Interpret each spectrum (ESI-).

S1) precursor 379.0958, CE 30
80.965	135	HO3S-
238.111	21
253.134	999	C16H17N2O-
335.224	44
-> Ion formula probably C17H19N2O6S-. Another ion of the same compound would help confirm this. Confidence 0.74. Retention time: 3.6 min.

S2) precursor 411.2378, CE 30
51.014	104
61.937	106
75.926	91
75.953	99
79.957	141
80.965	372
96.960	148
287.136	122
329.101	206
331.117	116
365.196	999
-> Ion formula probably C22H35O7-. This scan alone may not settle the call. Retention time: 3.6 min.

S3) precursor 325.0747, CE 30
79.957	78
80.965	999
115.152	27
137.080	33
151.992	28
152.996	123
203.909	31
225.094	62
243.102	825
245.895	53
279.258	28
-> Ranked ion formulas (unconfirmed): C15H17O6S- (score 0.39, explains 56%). Retention time: 3.7 min.

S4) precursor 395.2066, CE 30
79.957	6
80.965	11
96.960	5
164.836	6
241.125	7
315.079	8
315.123	112	C18H19O5- loss of C3H12O2
316.124	10
349.201	11	C20H29O5- loss of CH2O2
349.257	7
351.220	6
377.194	8
395.205	999	C21H31O7- (precursor)
-> Ion formula probably C21H31O7-. Confidence 0.78. Retention time: 3.7 min.

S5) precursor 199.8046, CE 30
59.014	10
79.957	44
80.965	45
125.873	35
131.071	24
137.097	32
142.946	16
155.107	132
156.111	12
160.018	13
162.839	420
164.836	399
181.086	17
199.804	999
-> Likely inorganic or metal-containing ion. Confidence 0.80. Retention time: 3.7 min.

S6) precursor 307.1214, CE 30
79.957	999
80.956	36
80.965	223	HO3S-
81.953	62
87.009	73	C3H3O3-
96.961	37
226.116	56
307.122	204	C13H23O6S- (precursor)
-> Ion formula probably C13H23O6S-. Confidence 0.78. Retention time: 3.7 min.

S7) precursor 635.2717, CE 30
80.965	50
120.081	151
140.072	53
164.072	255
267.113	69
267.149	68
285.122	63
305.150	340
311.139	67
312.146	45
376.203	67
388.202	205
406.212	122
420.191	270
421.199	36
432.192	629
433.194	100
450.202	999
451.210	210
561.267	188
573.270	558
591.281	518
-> Precursor loses CO2 to 591.281, C8H13NO5 to 432.192. Retention time: 3.7 min.

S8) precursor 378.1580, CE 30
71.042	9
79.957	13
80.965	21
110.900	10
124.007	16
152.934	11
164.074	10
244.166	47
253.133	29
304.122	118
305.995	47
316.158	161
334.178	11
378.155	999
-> Ranked ion formulas (unconfirmed): C16H28NO7S- (score 0.24, explains 50%); C18H25N3O4P- (score 0.22, explains 49%). Retention time: 3.7 min.

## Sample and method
Species: Mus musculus
Acquired on: Thermo Orbitrap Exploris 120
Preparation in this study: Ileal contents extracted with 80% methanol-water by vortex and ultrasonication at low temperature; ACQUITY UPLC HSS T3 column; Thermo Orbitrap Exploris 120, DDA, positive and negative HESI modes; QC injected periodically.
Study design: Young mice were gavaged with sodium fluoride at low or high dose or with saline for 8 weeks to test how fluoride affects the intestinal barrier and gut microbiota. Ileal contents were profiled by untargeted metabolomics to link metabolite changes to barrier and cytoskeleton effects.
Time: 8 weeks
Material: ileal contents
Extract: 80% methanol-water
Strain: C57BL/6J
Dose: 12 mg/kg
Treatment: sodium fluoride (gavage)
Data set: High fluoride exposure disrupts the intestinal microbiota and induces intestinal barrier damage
